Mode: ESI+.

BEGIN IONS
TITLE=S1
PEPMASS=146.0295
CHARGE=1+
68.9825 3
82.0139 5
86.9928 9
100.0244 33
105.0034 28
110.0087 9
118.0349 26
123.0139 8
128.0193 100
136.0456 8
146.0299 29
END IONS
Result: Likely magnesium adduct ion: MgC3H8NO4+. Confidence 0.95. tR 0.2 min.

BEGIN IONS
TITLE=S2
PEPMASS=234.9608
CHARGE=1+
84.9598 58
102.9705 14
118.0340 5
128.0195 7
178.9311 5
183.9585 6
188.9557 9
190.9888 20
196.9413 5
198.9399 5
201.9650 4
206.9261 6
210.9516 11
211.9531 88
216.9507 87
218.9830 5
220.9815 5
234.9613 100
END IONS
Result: Likely inorganic or metal-containing ion. Confidence 0.80. tR 0.2 min.

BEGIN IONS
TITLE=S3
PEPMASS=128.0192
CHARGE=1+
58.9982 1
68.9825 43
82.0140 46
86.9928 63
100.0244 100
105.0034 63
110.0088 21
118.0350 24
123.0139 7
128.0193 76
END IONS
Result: Likely magnesium adduct ion: MgC3H6NO3+. Confidence 0.73. tR 0.2 min.

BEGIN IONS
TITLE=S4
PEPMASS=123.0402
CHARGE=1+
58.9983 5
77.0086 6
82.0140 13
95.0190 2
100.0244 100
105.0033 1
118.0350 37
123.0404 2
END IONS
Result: Likely magnesium adduct ion: MgC4H7N2O+. Confidence 0.89. tR 0.2 min.

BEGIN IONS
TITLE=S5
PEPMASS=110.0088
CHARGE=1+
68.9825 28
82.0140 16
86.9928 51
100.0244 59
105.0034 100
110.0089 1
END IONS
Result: Likely magnesium adduct ion: MgC3H4NO2+. Confidence 0.96. tR 0.3 min.

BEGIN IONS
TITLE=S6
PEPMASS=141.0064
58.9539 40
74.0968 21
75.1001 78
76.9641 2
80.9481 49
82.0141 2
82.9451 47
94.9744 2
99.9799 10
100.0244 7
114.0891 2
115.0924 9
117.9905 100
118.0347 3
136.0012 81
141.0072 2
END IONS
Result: Likely magnesium adduct ion: MgC4H6N2Cl+. Confidence 0.69. tR 0.3 min.

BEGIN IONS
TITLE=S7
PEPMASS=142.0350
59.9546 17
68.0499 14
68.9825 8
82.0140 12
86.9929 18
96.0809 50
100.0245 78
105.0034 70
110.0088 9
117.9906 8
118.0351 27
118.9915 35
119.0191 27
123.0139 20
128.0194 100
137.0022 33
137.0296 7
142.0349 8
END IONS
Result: Likely magnesium adduct ion: MgC4H8NO3+. Confidence 0.70. tR 0.3 min.

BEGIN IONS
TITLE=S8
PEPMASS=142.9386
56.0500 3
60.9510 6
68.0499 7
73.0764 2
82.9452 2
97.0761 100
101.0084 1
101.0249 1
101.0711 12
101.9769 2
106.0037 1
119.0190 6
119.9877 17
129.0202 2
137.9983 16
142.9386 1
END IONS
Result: Formula: undetermined. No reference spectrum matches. tR 0.4 min.

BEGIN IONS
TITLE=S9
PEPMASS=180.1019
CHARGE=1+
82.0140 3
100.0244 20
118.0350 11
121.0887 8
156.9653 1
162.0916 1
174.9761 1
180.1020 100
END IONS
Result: The ion is C10H14NO2+. This scan alone may not settle the call. tR 0.4 min.

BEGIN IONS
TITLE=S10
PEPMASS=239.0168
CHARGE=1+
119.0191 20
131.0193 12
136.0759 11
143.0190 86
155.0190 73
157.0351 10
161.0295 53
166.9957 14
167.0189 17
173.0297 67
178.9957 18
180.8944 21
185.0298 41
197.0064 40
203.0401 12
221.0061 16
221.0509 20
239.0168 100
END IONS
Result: Losses from the precursor: H2O to 221.0061, HCl to 203.0401, C2H2O to 197.0064, C2H4O2 to 178.9957. Formula: undetermined. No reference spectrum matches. tR 0.4 min.

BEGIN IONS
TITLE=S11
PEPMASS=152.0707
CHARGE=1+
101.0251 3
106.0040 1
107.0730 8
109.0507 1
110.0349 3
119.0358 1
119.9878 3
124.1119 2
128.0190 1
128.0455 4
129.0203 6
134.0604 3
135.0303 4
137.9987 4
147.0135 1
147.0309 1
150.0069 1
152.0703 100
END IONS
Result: Likely formula C8H9NO2 ([M+H]+, ion C8H10NO2+). tR 0.4 min.

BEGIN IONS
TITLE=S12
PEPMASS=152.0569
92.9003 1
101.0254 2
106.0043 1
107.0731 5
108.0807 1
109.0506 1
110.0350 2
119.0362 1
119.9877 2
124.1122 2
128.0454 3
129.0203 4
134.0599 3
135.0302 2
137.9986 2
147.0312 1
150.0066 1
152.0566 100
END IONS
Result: Best ion formula, uncertain: C5H6N5O+. tR 0.4 min.

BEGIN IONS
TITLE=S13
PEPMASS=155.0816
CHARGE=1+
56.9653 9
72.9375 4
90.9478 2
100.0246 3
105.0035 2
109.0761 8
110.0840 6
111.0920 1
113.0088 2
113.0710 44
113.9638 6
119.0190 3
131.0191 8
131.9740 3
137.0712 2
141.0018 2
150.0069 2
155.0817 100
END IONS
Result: Likely formula C7H10N2O2 ([M+H]+, ion C7H11N2O2+). Confidence 0.78. tR 0.4 min.
Peak assignments: m/z 109.0761 C6H9N2+; m/z 113.0710 C5H9N2O+; m/z 137.0712 C7H9N2O+; m/z 155.0817 C7H11N2O2+ (precursor)

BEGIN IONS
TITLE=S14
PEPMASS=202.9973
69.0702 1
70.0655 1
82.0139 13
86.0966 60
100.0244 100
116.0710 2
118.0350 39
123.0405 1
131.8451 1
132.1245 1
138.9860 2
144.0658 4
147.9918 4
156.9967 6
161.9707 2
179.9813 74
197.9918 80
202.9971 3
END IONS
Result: Likely magnesium adduct ion: MgC4H7N2O4S+. Confidence 0.50. tR 0.4 min.

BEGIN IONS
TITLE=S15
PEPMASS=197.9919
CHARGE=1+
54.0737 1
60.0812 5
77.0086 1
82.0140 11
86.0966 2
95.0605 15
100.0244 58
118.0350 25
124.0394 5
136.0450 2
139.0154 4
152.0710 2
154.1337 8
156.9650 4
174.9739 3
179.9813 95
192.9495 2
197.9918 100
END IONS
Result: Losses from the precursor: H2O to 179.9813, SO3 to 118.0350. Formula: undetermined. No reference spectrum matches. tR 0.5 min.

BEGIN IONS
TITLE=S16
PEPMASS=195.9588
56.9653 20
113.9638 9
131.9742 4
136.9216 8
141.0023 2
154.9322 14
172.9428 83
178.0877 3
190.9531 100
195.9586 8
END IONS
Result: Likely inorganic or metal-containing ion. Confidence 0.80. tR 0.5 min.

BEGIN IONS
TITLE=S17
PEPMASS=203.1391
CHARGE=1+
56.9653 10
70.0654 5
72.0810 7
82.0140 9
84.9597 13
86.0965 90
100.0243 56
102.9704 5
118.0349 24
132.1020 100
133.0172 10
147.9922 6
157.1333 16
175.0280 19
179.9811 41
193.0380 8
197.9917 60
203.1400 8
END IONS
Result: Likely formula C9H18N2O3 ([M+H]+, ion C9H19N2O3+). tR 0.6 min.

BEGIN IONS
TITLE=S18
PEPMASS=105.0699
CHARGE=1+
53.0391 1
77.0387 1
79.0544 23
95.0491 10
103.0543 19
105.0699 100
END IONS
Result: The ion is C8H9+. tR 0.6 min.

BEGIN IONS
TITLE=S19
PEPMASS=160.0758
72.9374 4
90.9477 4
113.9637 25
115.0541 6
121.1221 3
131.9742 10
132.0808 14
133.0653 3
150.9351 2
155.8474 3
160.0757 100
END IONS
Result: The ion is C10H10NO+. This scan alone may not settle the call. tR 0.8 min.

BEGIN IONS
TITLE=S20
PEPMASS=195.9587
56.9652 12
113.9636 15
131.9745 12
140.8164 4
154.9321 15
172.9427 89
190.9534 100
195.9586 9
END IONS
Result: Likely inorganic or metal-containing ion. Confidence 0.80. tR 0.9 min.

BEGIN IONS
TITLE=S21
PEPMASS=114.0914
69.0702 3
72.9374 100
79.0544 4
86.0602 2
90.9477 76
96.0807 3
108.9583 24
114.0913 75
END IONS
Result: Best ion formula, uncertain: C6H12NO+. Some main peaks are unassigned, so the spectrum may be mixed. tR 0.9 min.

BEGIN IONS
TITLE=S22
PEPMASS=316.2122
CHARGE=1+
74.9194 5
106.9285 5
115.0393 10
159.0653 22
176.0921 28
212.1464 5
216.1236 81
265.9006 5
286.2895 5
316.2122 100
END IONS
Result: [M+H]+ of C16H29NO5; best candidate, uncertain: COC(=O)CCC(=O)OCCN1C(C)(C)CC(O)CC1(C)C. Confidence 0.63. tR 1.1 min.
Peak assignments: m/z 115.0393 C5H7O3+; m/z 159.0653 C7H11O4+; m/z 176.0921 C7H14NO4+; m/z 216.1236 C10H18NO4+; m/z 316.2122 C16H30NO5+ (precursor)
Structure candidates for C16H29NO5 [M+H]+, most likely first: COC(=O)CCC(=O)OCCN1C(C)(C)CC(O)CC1(C)C: 0.63; C=C(CC(=O)OC)OOCCN1C(C)(C)CC(O)CC1(C)C: 0.06; COC(=O)CCC(=O)OCCN1C(C)(C)CCC(O)C1(C)C: 0.03; not listed: 0.28

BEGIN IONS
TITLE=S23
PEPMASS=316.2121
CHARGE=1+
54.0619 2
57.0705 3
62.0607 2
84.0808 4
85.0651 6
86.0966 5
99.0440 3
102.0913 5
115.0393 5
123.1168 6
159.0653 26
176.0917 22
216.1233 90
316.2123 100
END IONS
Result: [M+H]+ of C16H29NO5; best candidate, uncertain: COC(=O)CCC(=O)OCCN1C(C)(C)CC(O)CC1(C)C. Confidence 0.65. tR 1.5 min.
Peak assignments: m/z 84.0808 C5H10N+; m/z 85.0651 C5H9O+; m/z 86.0966 C5H12N+; m/z 102.0913 C5H12NO+; m/z 115.0393 C5H7O3+; m/z 123.1168 C9H15+; m/z 159.0653 C7H11O4+; m/z 176.0917 C7H14NO4+; m/z 216.1233 C10H18NO4+; m/z 316.2123 C16H30NO5+ (precursor)
Structure candidates for C16H29NO5 [M+H]+, most likely first: COC(=O)CCC(=O)OCCN1C(C)(C)CC(O)CC1(C)C: 0.65; C=C(CC(=O)OC)OOCCN1C(C)(C)CC(O)CC1(C)C: 0.06; COC(=O)CCC(=O)OCCN1C(C)(C)CCC(O)C1(C)C: 0.03; not listed: 0.26

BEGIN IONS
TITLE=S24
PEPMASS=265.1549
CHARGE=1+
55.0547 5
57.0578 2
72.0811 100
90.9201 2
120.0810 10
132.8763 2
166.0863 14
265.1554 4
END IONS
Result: [M+H]+ of C14H20N2O3; probably Valylphenylalanine, CC(C)C(N)C(=O)NC(Cc1ccccc1)C(=O)O or a near isomer. Class: Carboxylic acids and derivatives. Confidence 0.77. tR 1.9 min.
Peak assignments: m/z 55.0547 C4H7+; m/z 72.0811 C4H10N+; m/z 120.0810 C8H10N+; m/z 166.0863 C9H12NO2+; m/z 265.1554 C14H21N2O3+ (precursor)
Structure candidates for C14H20N2O3 [M+H]+, most likely first: Valylphenylalanine, CC(C)C(N)C(=O)NC(Cc1ccccc1)C(=O)O: 0.77; not listed: 0.23

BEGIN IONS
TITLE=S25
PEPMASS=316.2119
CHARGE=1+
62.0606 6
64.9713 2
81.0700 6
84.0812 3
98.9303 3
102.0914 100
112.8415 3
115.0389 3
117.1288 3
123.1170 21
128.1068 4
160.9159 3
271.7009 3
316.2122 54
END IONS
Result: Likely formula C16H29NO5 ([M+H]+, ion C16H30NO5+). Confidence 0.89. tR 1.9 min.
Peak assignments: m/z 62.0606 C2H8NO+; m/z 81.0700 C6H9+; m/z 102.0914 C5H12NO+; m/z 123.1170 C9H15+; m/z 128.1068 C7H14NO+; m/z 316.2122 C16H30NO5+ (precursor)
Structure candidates for C16H29NO5 [M+H]+, most likely first: COC(=O)CCC(=O)OCCN1C(C)(C)CC(O)CC1(C)C: 0.11; CC1(C)CC(OC(=O)CCCC(=O)O)CC(C)(C)N1CCO (in silico): 0.03; COC(=O)CCC(=O)OC1CC(C)(C)N(CCO)C(C)(C)C1 (in silico): 0.03; not listed: 0.83

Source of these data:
Source given for the study: environmental samples
MS platform: Q Exactive
Preparation in this study: Extraction in 7:3 MeOH:water (bulk) or 9:1 ethanol:water (swabs), Oasis HLB SPE, Vanquish UHPLC Kinetex C18, Q Exactive positive-mode DDA.
This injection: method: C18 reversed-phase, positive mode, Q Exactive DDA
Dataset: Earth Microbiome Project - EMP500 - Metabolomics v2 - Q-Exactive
